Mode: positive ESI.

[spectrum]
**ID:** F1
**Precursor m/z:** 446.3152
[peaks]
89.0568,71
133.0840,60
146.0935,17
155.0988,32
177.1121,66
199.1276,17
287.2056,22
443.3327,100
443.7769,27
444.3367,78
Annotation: Formula: undetermined. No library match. Elutes at 6.3 min.

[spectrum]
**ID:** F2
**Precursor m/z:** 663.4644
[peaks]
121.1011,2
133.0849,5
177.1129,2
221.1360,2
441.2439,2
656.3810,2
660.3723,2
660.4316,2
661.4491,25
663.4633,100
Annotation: Composition C33H68NaO11+; not identified further. This ion alone may not settle the call. Elutes at 6.3 min.

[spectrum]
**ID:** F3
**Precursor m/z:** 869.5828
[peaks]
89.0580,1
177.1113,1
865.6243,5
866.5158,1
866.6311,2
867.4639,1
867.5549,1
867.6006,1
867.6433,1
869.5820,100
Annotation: Best ion formula, uncertain: C42H86NaO16+. This ion alone may not settle the call. Elutes at 6.3 min.
